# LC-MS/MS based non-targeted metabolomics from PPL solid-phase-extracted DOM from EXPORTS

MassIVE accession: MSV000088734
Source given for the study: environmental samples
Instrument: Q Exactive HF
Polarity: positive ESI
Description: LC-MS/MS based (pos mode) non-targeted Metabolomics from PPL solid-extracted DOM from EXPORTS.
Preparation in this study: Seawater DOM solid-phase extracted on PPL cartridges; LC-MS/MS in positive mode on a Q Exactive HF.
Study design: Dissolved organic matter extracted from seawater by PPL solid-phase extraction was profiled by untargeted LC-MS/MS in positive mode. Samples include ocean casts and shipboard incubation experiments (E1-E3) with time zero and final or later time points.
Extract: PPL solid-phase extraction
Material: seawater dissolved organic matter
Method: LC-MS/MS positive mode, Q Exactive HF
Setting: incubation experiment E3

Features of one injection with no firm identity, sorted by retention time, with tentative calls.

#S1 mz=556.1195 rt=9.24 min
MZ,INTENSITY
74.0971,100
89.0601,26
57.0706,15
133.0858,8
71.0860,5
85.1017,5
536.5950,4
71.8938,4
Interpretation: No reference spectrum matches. Formula: undetermined. Low-mass fragments fit 133.0858 C6H13O3+, 89.0601 C4H9O2+, 74.0971 C4H12N+. Commonly read as 89.0601 (polyethylene glycol unit), though other structures fit.

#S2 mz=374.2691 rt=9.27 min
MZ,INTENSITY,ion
74.0970,100,C4H12N+
217.8004,12,
57.0706,11,C4H9+
113.0048,3,
210.8071,3,
303.3145,3,
Interpretation: Best ion formula, uncertain: C23H36NO3+. (p = 0.84)

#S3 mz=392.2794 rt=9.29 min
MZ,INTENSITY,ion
74.0971,100,C4H12N+
57.0706,13,C4H9+
220.1801,11,
195.1177,7,C15H15+
241.0575,4,
Interpretation: Best ion formula, uncertain: C23H38NO4+. (p = 0.52).
Ranked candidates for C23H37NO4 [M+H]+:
- methyl 4-[11-(butylamino)-11-oxoundecoxy]benzoate, CCCCNC(=O)CCCCCCCCCCOc1ccc(C(=O)OC)cc1, p=44%
- not listed, p=56%

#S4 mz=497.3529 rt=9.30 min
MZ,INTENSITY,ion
219.1745,100,C15H23O+
279.1852,17,
237.1384,11,C16H17N2+
236.1317,8,
74.0970,6,C4H12N+
203.1433,6,C14H19O+
303.3359,4,
Interpretation: Best ion formula, uncertain: C34H45N2O+. (p = 0.61)

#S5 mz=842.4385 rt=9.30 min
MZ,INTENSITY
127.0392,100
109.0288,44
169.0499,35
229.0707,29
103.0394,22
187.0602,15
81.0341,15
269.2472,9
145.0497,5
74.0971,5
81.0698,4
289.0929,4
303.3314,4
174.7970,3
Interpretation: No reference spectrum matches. Formula: undetermined. Low-mass fragments fit 169.0499 C8H9O4+, 127.0392 C6H7O3+, 109.0288 C6H5O2+, 103.0394 C4H7O3+, 81.0341 C5H5O+.

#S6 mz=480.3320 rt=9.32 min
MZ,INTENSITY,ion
74.0970,100,C4H12N+
174.1275,12,C12H16N+
57.0704,11,C4H9+
231.8923,5,
189.8768,5,
50.0134,4,
Interpretation: Best ion formula, uncertain: C27H46NO6+. (p = 0.52)

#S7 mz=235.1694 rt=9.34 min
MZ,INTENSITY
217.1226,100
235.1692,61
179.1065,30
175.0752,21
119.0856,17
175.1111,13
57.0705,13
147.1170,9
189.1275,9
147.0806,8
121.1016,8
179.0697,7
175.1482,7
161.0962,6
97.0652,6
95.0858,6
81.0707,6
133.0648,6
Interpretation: Ion formula C15H23O2+; adduct and structure open.

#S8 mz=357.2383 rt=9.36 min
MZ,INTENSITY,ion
325.2125,100,C17H29N2O4+
255.1705,53,C13H23N2O3+
142.0865,47,C7H12NO2+
339.1957,11,
303.3432,8,
107.0854,7,C8H11+
74.0970,7,C4H12N+
119.0855,7,C9H11+
223.1474,7,
325.1711,7,
237.1265,6,
303.3101,6,
95.0862,6,C7H11+
149.0591,5,C9H9O2+
62.0476,5,
134.1550,4,
Interpretation: C18H33N2O5+; most likely C18H32N2O5 as [M+H]+. No structure assigned. (p = 0.71)

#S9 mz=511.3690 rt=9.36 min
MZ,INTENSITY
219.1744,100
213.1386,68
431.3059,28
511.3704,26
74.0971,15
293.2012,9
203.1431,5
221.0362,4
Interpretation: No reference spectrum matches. Tentative formulas, best first: C35H47N2O+ 0.26. Low-mass fragments fit 74.0971 C4H12N+.

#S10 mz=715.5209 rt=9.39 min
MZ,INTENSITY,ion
59.0498,100,C3H7O+
117.0915,16,C6H13O2+
562.3982,12,
218.9722,12,
57.0341,8,C3H5O+
74.0968,6,
175.1324,4,
303.3116,3,
597.6264,3,
612.2136,3,
448.8025,3,
71.8817,3,
Interpretation: [M+H]+ of C36H74O13, probably PPG (12), CC(O)COC(C)COC(C)COC(C)COC(C)COC(C)COC(C)COC(C)COC(C)COC(C)COC(C)COC(C)CO. A better scan would help confirm this. (p = 0.71).
Ranked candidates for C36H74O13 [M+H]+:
- PPG (12), CC(O)COC(C)COC(C)COC(C)COC(C)COC(C)COC(C)COC(C)COC(C)COC(C)COC(C)COC(C)CO, p=71%
- not listed, p=29%

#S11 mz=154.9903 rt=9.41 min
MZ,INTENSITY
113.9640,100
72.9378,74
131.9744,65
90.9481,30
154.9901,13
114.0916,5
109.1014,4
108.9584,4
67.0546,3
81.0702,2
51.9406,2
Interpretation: Reads as inorganic or metal-containing ion. (p = 0.80)

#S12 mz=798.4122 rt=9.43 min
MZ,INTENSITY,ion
127.0391,100,C6H7O3+
169.0495,38,C8H9O4+
109.0287,34,C6H5O2+
229.0706,23,C10H13O6+
103.0391,22,C4H7O3+
187.0596,21,C8H11O5+
81.0338,17,C5H5O+
74.0970,14,
289.0901,7,
95.0853,6,C7H11+
483.3301,4,
97.0286,4,C5H5O2+
519.6230,4,
85.0291,4,
Interpretation: C36H64NO18+; most likely C36H60O18 as [M+NH4]+. No structure assigned. (p = 0.82).
Ranked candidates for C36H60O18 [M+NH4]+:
- CC(=O)OCC1OC(OCCCCCCCCCCCCCCC(O)C(=O)O)C(O)C(O)C1OC1OC(CO)C(OC(C)=O)C(OC(C)=O)C1OC(C)=O, p=25%
- not listed, p=75%

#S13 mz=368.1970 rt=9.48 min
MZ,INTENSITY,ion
181.0648,100,C13H9O+
74.0970,30,C4H12N+
228.0205,7,
303.3275,6,
81.0704,5,C6H9+
345.3024,5,
84.8778,5,
62.9762,5,
Interpretation: Best ion formula, uncertain: C21H26N3O3+. (p = 0.56)

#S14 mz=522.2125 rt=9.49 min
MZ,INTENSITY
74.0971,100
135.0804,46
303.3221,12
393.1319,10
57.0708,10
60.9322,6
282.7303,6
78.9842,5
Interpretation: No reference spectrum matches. Tentative formulas, best first: C29H32NO8+ 0.53. Top candidate: [M+H]+ of C29H31NO8. If C29H32NO8+: main product ions: 135.0804 C9H11O+, 74.0971 C4H12N+, 57.0708 C4H9+.

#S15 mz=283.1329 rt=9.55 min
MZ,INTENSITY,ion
265.1225,100,C18H17O2+
237.0909,26,C16H13O2+
237.1852,12,
57.0706,9,C4H9+
268.9777,9,
209.0600,9,C14H9O2+
241.1215,8,
283.1354,7,C18H19O3+ (precursor)
74.0971,6,
89.0602,5,
83.0861,5,C6H11+
143.0844,4,
107.0860,4,
265.1551,4,
121.1021,4,
224.0337,4,
125.0595,4,
237.1612,4,
Interpretation: C18H19O3+; most likely C18H18O3 as [M+H]+. No structure assigned. (p = 0.84)

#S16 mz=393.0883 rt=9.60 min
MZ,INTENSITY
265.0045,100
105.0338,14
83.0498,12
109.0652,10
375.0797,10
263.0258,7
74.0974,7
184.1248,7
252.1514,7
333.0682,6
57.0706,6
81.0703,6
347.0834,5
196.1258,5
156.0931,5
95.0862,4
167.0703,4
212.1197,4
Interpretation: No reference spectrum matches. Formula: undetermined. Low-mass fragments fit 109.0652 C7H9O+, 83.0498 C5H7O+, 81.0703 C6H9+.

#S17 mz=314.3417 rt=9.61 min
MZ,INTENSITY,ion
296.3312,100,C20H42N+
314.3411,13,C20H44NO+ (precursor)
69.0706,10,C5H9+
57.0706,8,C4H9+
83.0861,8,C6H11+
71.0862,7,C5H11+
97.1016,6,C7H13+
85.1017,5,C6H13+
55.0550,4,
221.0602,3,
286.9698,2,
58.0659,2,
80.9482,2,
Interpretation: Tentatively the lipid SPB 20:0;O (C20H43NO, [M+H]+). (p = 0.66)

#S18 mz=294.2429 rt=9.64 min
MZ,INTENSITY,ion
71.0861,100,C5H11+
99.0809,79,C6H11O+
74.0972,44,C4H12N+
151.1116,36,C10H15O+
161.1328,25,C12H17+
163.1121,24,C11H15O+
81.0705,23,C6H9+
95.0861,23,C7H11+
179.1429,22,C12H19O+
119.0858,19,C9H11+
93.0703,17,C7H9+
67.0548,16,C5H7+
145.1012,14,C11H13+
121.1011,14,C9H13+
277.2158,12,
133.1014,11,C10H13+
196.1694,11,C12H22NO+
107.0858,10,C8H11+
Interpretation: Tentatively the lipid FA 18:3;O amide (C18H31NO2, [M+H]+). (p = 0.51)

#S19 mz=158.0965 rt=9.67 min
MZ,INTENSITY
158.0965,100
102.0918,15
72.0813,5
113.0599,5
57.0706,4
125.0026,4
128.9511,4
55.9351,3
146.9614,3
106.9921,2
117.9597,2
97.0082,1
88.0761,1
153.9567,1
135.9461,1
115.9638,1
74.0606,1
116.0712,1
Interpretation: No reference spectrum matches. Formula: undetermined.

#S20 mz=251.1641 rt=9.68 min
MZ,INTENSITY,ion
251.1647,100,C15H23O3+ (precursor)
233.1532,37,C15H21O2+
57.0705,21,C4H9+
222.1040,18,
81.0704,14,C6H9+
191.1434,14,C13H19O+
195.1151,12,
95.0858,12,C7H11+
121.1014,12,C9H13+
98.9845,11,
107.0857,11,C8H11+
123.0805,10,C8H11O+
135.1164,10,C10H15+
204.9281,10,
227.9454,9,
97.0653,9,C6H9O+
109.1015,9,C8H13+
149.0958,9,C10H13O+
Interpretation: C15H23O3+; most likely C15H22O3 as [M+H]+. No structure assigned. (p = 0.78)

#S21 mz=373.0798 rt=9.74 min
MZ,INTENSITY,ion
137.0962,100,C9H13O+
234.9753,88,C11H8BrO+
218.9715,18,
289.0585,12,C16H18Br+
109.1018,10,C8H13+
183.1015,8,
74.0971,8,
119.0854,7,C9H11+
81.0701,7,C6H9+
303.3494,6,
80.9482,5,
303.3100,5,
67.0553,5,C5H7+
218.9500,4,
Interpretation: Best ion formula, uncertain: C20H22BrO2+. This ion alone may not settle the call. (p = 0.63)

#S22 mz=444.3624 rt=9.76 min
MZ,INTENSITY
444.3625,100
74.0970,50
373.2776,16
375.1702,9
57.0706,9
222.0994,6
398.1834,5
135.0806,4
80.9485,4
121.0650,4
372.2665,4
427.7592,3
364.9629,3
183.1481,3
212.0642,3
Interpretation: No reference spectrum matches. Tentative formulas, best first: C32H46N+ 0.21. Low-mass fragments fit 135.0806 C9H11O+, 121.0650 C8H9O+, 74.0970 C4H12N+.

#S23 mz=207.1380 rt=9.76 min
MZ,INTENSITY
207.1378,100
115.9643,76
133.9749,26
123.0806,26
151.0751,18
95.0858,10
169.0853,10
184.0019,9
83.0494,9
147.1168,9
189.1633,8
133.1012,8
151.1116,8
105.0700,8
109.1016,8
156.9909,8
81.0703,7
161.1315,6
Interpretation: Ion formula C13H19O2+; adduct and structure open.

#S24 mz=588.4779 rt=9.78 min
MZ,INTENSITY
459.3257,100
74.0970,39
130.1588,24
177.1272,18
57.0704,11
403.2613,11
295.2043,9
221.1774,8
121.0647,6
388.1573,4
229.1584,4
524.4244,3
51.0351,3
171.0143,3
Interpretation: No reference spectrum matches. Formula: undetermined. Low-mass fragments fit 130.1588 C8H20N+, 121.0647 C8H9O+, 74.0970 C4H12N+, 57.0704 C4H9+.

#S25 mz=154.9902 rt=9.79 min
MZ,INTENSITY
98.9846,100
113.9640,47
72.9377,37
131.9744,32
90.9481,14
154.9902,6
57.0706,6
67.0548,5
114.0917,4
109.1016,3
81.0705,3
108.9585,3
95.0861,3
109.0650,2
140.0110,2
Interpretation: Reads as inorganic or metal-containing ion. (p = 0.80)
